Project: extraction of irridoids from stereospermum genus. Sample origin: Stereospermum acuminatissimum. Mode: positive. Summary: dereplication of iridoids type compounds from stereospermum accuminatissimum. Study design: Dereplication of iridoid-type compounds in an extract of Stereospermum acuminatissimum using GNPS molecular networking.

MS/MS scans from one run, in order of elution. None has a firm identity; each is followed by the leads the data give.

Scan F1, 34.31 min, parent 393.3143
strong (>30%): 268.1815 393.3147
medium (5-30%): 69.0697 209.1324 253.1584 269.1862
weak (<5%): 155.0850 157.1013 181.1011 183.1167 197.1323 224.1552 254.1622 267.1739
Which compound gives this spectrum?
Tentative composition C28H41O+. This scan alone may not settle the call.
Candidates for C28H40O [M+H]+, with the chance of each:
  Ergosta-4,6,8(14),22-tetraen-3-one, CC(C)C(C)C=CC(C)C1CCC2=C3C=CC4=CC(=O)CCC4(C)C3CCC21C 29%
  something else 71%
Peak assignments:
  393.3147 precursor
  268.1815 C19H24O+•
  267.1739 C19H23O+ (loss of C9H18)
  253.1584 C18H21O+ (loss of C10H20)
  224.1552 C17H20+•
  209.1324 C16H17+ (loss of C12H24O)
  197.1323 C15H17+ (loss of C13H24O)
  183.1167 C14H15+
  181.1011 C14H13+
  157.1013 C12H13+
  155.0850 C12H11+
  69.0697 C5H9+

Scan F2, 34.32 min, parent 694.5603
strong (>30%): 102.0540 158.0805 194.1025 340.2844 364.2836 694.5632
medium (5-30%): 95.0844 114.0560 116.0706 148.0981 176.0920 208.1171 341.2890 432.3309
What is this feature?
By mass alone: 116.0706 C5H10NO2+.

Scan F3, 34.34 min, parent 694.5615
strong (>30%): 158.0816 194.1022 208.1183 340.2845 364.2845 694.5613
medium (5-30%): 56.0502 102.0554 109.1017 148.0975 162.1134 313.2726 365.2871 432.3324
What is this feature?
Tentative formulas, best first: C41H76NO7+ 0.15. By mass alone: 158.0816 C7H12NO3+, 109.1017 C8H13+, 102.0554 C4H8NO2+.

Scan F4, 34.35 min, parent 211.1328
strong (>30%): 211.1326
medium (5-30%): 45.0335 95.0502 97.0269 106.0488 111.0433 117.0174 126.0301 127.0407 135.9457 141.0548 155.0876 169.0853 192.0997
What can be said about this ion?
By mass alone: 141.0548 C7H9O3+, 45.0335 C2H5O+.

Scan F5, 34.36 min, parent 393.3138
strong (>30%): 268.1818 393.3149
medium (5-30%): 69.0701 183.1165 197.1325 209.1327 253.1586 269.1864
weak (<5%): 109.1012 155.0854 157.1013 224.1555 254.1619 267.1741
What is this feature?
Tentative composition C28H41O+. This scan alone may not settle the call.
Candidates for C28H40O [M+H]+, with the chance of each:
  Ergosta-4,6,8(14),22-tetraen-3-one, CC(C)C(C)C=CC(C)C1CCC2=C3C=CC4=CC(=O)CCC4(C)C3CCC21C 29%
  something else 71%
Peak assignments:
  393.3149 precursor
  268.1818 C19H24O+•
  267.1741 C19H23O+ (loss of C9H18)
  253.1586 C18H21O+ (loss of C10H20)
  224.1555 C17H20+•
  209.1327 C16H17+ (loss of C12H24O)
  197.1325 C15H17+ (loss of C13H24O)
  183.1165 C14H15+
  157.1013 C12H13+
  155.0854 C12H11+
  109.1012 C8H13+
  69.0701 C5H9+

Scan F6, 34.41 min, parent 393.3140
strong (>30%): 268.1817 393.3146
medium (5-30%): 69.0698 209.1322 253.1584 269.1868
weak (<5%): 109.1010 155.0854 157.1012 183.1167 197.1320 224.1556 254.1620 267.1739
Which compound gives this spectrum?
Tentative composition C28H41O+. This scan alone may not settle the call.
Candidates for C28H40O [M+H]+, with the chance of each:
  Ergosta-4,6,8(14),22-tetraen-3-one, CC(C)C(C)C=CC(C)C1CCC2=C3C=CC4=CC(=O)CCC4(C)C3CCC21C 33%
  something else 67%
Peak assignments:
  393.3146 precursor
  268.1817 C19H24O+•
  267.1739 C19H23O+ (loss of C9H18)
  253.1584 C18H21O+ (loss of C10H20)
  209.1322 C16H17+ (loss of C12H24O)
  197.1320 C15H17+ (loss of C13H24O)
  183.1167 C14H15+
  157.1012 C12H13+
  155.0854 C12H11+
  109.1010 C8H13+
  69.0698 C5H9+

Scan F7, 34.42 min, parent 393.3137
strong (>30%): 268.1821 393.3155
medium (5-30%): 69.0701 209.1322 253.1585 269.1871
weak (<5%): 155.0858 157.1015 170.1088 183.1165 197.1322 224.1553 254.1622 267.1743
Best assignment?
Tentative formulas, best first: C28H41O+ 0.87. Under C28H41O+: assigned ions: 267.1743 C19H23O+, 253.1585 C18H21O+, 209.1322 C16H17+, 197.1322 C15H17+, 183.1165 C14H15+, 157.1015 C12H13+, 155.0858 C12H11+, 69.0701 C5H9+.

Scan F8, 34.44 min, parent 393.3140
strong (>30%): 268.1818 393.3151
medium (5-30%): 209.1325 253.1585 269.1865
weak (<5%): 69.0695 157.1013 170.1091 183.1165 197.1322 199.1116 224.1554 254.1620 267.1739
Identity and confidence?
Tentative formulas, best first: C28H41O+ 0.87. Under C28H41O+: fragment formulas: 267.1739 C19H23O+, 253.1585 C18H21O+, 209.1325 C16H17+, 199.1116 C14H15O+, 197.1322 C15H17+, 183.1165 C14H15+, 157.1013 C12H13+, 69.0695 C5H9+.

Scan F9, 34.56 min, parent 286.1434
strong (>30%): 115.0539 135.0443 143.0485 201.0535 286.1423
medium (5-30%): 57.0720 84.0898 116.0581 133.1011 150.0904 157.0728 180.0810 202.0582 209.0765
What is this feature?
Ion formula C17H20NO3+; adduct and structure open. Class: Benzodioxoles.
Peak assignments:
  286.1423 precursor
  180.0810 C13H10N+ (loss of C4H10O3)
  150.0904 C9H12NO+ (loss of C8H8O2)
  143.0485 C10H7O+ (loss of C7H13NO2)
  135.0443 C8H7O2+ (loss of C9H13NO)
  133.1011 C10H13+ (loss of C7H7NO3)
  115.0539 C9H7+ (loss of C8H13NO3)

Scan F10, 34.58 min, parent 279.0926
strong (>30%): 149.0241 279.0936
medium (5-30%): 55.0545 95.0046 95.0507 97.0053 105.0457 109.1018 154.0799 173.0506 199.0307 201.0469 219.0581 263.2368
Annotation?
Tentative composition C18H16OP+.

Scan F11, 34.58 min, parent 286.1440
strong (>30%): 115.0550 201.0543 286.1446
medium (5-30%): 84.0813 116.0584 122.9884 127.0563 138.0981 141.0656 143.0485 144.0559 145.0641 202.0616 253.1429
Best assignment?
Ion formula C17H20NO3+; adduct and structure open. Class: Benzodioxoles. This scan alone may not settle the call.
Peak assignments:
  286.1446 precursor
  202.0616 C12H10O3+•
  201.0543 C12H9O3+ (loss of C5H11N)
  145.0641 C10H9O+ (loss of C7H11NO2)
  143.0485 C10H7O+ (loss of C7H13NO2)
  115.0550 C9H7+ (loss of C8H13NO3)
  84.0813 C5H10N+

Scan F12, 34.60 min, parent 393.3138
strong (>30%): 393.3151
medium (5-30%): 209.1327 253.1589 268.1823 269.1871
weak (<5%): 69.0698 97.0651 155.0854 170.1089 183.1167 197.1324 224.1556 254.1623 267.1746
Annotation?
Tentative composition C28H41O+. This scan alone may not settle the call.
Candidates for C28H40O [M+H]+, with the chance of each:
  Ergosta-4,6,8(14),22-tetraen-3-one, CC(C)C(C)C=CC(C)C1CCC2=C3C=CC4=CC(=O)CCC4(C)C3CCC21C 29%
  something else 71%
Peak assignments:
  393.3151 precursor
  268.1823 C19H24O+•
  267.1746 C19H23O+ (loss of C9H18)
  253.1589 C18H21O+ (loss of C10H20)
  224.1556 C17H20+•
  209.1327 C16H17+ (loss of C12H24O)
  197.1324 C15H17+ (loss of C13H24O)
  183.1167 C14H15+
  155.0854 C12H11+
  97.0651 C6H9O+
  69.0698 C5H9+

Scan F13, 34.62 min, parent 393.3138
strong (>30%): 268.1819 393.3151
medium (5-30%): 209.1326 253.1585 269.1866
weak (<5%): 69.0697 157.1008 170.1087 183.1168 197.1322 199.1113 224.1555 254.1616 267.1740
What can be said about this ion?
Tentative composition C28H41O+. This scan alone may not settle the call.
Candidates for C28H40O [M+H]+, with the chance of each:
  Ergosta-4,6,8(14),22-tetraen-3-one, CC(C)C(C)C=CC(C)C1CCC2=C3C=CC4=CC(=O)CCC4(C)C3CCC21C 33%
  something else 67%
Peak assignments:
  393.3151 precursor
  268.1819 C19H24O+•
  267.1740 C19H23O+ (loss of C9H18)
  253.1585 C18H21O+ (loss of C10H20)
  209.1326 C16H17+ (loss of C12H24O)
  199.1113 C14H15O+ (loss of C14H26)
  197.1322 C15H17+ (loss of C13H24O)
  183.1168 C14H15+
  157.1008 C12H13+
  69.0697 C5H9+

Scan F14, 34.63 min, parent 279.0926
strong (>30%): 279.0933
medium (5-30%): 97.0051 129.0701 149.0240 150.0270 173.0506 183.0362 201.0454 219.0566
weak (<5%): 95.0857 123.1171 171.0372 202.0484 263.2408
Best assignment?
Tentative composition C18H16OP+.

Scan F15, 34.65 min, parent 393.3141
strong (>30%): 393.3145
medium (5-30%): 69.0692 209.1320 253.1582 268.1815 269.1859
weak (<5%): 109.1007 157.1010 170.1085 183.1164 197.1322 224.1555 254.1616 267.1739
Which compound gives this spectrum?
Tentative composition C28H41O+. This scan alone may not settle the call.
Candidates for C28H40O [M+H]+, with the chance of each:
  Ergosta-4,6,8(14),22-tetraen-3-one, CC(C)C(C)C=CC(C)C1CCC2=C3C=CC4=CC(=O)CCC4(C)C3CCC21C 29%
  something else 71%
Peak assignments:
  393.3145 precursor
  268.1815 C19H24O+•
  267.1739 C19H23O+ (loss of C9H18)
  253.1582 C18H21O+ (loss of C10H20)
  224.1555 C17H20+•
  209.1320 C16H17+ (loss of C12H24O)
  197.1322 C15H17+ (loss of C13H24O)
  183.1164 C14H15+
  170.1085 C13H14+•
  157.1010 C12H13+
  109.1007 C8H13+
  69.0692 C5H9+

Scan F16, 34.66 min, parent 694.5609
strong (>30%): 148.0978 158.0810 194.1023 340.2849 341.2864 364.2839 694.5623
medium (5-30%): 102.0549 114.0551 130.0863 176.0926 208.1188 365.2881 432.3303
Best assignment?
By mass alone: 158.0810 C7H12NO3+, 130.0863 C6H12NO2+, 114.0551 C5H8NO2+, 102.0549 C4H8NO2+.

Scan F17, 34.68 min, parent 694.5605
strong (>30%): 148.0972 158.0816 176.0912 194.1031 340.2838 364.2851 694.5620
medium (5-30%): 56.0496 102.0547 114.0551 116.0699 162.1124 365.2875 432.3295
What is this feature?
By mass alone: 162.1124 C7H16NO3+, 158.0816 C7H12NO3+, 148.0972 C6H14NO3+, 114.0551 C5H8NO2+, 102.0547 C4H8NO2+, 56.0496 C3H6N+.

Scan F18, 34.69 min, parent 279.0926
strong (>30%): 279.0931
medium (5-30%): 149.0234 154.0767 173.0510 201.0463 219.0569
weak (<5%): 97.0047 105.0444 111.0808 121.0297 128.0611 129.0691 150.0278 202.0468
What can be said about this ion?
Tentative composition C18H16OP+.

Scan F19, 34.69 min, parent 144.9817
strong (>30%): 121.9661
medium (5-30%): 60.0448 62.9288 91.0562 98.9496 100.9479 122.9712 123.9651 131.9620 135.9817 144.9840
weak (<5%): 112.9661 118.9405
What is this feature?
Likely inorganic or metal-containing ion.

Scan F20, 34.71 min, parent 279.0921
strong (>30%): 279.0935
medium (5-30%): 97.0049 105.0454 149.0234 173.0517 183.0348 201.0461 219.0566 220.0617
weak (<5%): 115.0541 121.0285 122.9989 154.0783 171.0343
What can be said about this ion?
Tentatively Triphenylphosphine oxide, O=P(c1ccccc1)(c1ccccc1)c1ccccc1 (C18H15OP, [M+H]+).

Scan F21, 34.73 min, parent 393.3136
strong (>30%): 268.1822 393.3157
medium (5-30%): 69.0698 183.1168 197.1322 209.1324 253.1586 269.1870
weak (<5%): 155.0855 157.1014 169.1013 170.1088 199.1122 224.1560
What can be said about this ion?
Ion C28H41O+, likely [M+H]+ of C28H40O; structure open.
Candidates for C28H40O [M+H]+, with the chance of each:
  Ergosta-4,6,8(14),22-tetraen-3-one, CC(C)C(C)C=CC(C)C1CCC2=C3C=CC4=CC(=O)CCC4(C)C3CCC21C 24%
  something else 76%
Peak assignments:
  393.3157 precursor
  268.1822 C19H24O+•
  253.1586 C18H21O+ (loss of C10H20)
  224.1560 C17H20+•
  209.1324 C16H17+ (loss of C12H24O)
  199.1122 C14H15O+ (loss of C14H26)
  197.1322 C15H17+ (loss of C13H24O)
  183.1168 C14H15+
  170.1088 C13H14+•
  169.1013 C13H13+
  157.1014 C12H13+
  155.0855 C12H11+
  69.0698 C5H9+

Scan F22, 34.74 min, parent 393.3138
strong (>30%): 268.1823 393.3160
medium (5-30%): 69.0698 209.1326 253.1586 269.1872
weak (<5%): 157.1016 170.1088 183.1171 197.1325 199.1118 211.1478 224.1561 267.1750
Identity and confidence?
Ion C28H41O+, likely [M+H]+ of C28H40O; structure open.
Candidates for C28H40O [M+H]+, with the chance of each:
  Ergosta-4,6,8(14),22-tetraen-3-one, CC(C)C(C)C=CC(C)C1CCC2=C3C=CC4=CC(=O)CCC4(C)C3CCC21C 24%
  something else 76%
Peak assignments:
  393.3160 precursor
  268.1823 C19H24O+•
  267.1750 C19H23O+ (loss of C9H18)
  253.1586 C18H21O+ (loss of C10H20)
  224.1561 C17H20+•
  211.1478 C16H19+ (loss of C12H22O)
  209.1326 C16H17+ (loss of C12H24O)
  199.1118 C14H15O+ (loss of C14H26)
  197.1325 C15H17+ (loss of C13H24O)
  183.1171 C14H15+
  170.1088 C13H14+•
  157.1016 C12H13+
  69.0698 C5H9+

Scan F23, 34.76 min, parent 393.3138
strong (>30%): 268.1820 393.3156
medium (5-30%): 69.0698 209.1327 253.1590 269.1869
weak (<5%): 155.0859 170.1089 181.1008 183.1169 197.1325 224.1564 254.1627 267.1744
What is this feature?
Tentative composition C28H41O+. This scan alone may not settle the call.
Candidates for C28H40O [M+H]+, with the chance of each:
  Ergosta-4,6,8(14),22-tetraen-3-one, CC(C)C(C)C=CC(C)C1CCC2=C3C=CC4=CC(=O)CCC4(C)C3CCC21C 33%
  something else 67%
Peak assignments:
  393.3156 precursor
  268.1820 C19H24O+•
  267.1744 C19H23O+ (loss of C9H18)
  253.1590 C18H21O+ (loss of C10H20)
  224.1564 C17H20+•
  209.1327 C16H17+ (loss of C12H24O)
  197.1325 C15H17+ (loss of C13H24O)
  183.1169 C14H15+
  181.1008 C14H13+
  155.0859 C12H11+
  69.0698 C5H9+

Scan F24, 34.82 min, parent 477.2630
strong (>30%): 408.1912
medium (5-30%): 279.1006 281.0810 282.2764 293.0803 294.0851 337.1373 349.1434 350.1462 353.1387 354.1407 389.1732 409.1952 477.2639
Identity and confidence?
Ion C30H37O5+, likely [M+H]+ of C30H36O5; structure open.

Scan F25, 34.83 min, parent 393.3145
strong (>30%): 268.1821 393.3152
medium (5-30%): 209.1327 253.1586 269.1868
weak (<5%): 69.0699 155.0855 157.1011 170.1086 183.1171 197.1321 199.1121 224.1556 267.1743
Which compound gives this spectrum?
Tentative composition C28H41O+. This scan alone may not settle the call.
Candidates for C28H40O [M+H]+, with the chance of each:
  Ergosta-4,6,8(14),22-tetraen-3-one, CC(C)C(C)C=CC(C)C1CCC2=C3C=CC4=CC(=O)CCC4(C)C3CCC21C 33%
  something else 67%
Peak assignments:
  393.3152 precursor
  268.1821 C19H24O+•
  267.1743 C19H23O+ (loss of C9H18)
  253.1586 C18H21O+ (loss of C10H20)
  224.1556 C17H20+•
  209.1327 C16H17+ (loss of C12H24O)
  199.1121 C14H15O+ (loss of C14H26)
  197.1321 C15H17+ (loss of C13H24O)
  183.1171 C14H15+
  157.1011 C12H13+
  155.0855 C12H11+
  69.0699 C5H9+

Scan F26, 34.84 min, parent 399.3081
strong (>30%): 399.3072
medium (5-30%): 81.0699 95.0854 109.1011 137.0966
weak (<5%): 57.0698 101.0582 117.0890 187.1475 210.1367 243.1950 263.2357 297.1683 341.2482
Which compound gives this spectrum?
By mass alone: 137.0966 C9H13O+, 109.1011 C8H13+, 95.0854 C7H11+, 81.0699 C6H9+, 57.0698 C4H9+.

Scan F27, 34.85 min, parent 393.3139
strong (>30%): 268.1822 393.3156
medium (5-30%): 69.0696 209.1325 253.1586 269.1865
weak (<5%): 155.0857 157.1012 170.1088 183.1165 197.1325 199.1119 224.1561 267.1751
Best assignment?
Ion C28H41O+, likely [M+H]+ of C28H40O; structure open.
Candidates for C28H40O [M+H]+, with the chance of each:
  Ergosta-4,6,8(14),22-tetraen-3-one, CC(C)C(C)C=CC(C)C1CCC2=C3C=CC4=CC(=O)CCC4(C)C3CCC21C 24%
  something else 76%
Peak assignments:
  393.3156 precursor
  268.1822 C19H24O+•
  267.1751 C19H23O+ (loss of C9H18)
  253.1586 C18H21O+ (loss of C10H20)
  224.1561 C17H20+•
  209.1325 C16H17+ (loss of C12H24O)
  199.1119 C14H15O+ (loss of C14H26)
  197.1325 C15H17+ (loss of C13H24O)
  183.1165 C14H15+
  170.1088 C13H14+•
  157.1012 C12H13+
  155.0857 C12H11+
  69.0696 C5H9+

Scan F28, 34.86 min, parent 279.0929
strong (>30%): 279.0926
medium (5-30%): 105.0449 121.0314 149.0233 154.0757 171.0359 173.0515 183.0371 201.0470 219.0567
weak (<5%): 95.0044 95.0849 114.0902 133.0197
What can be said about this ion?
Tentative composition C18H16OP+.

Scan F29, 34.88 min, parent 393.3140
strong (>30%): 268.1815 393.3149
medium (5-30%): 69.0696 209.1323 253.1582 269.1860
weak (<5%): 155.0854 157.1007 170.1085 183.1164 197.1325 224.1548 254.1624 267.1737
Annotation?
Tentative composition C28H41O+. This scan alone may not settle the call.
Candidates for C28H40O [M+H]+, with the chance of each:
  Ergosta-4,6,8(14),22-tetraen-3-one, CC(C)C(C)C=CC(C)C1CCC2=C3C=CC4=CC(=O)CCC4(C)C3CCC21C 33%
  something else 67%
Peak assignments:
  393.3149 precursor
  268.1815 C19H24O+•
  267.1737 C19H23O+ (loss of C9H18)
  253.1582 C18H21O+ (loss of C10H20)
  209.1323 C16H17+ (loss of C12H24O)
  197.1325 C15H17+ (loss of C13H24O)
  183.1164 C14H15+
  170.1085 C13H14+•
  157.1007 C12H13+
  155.0854 C12H11+
  69.0696 C5H9+
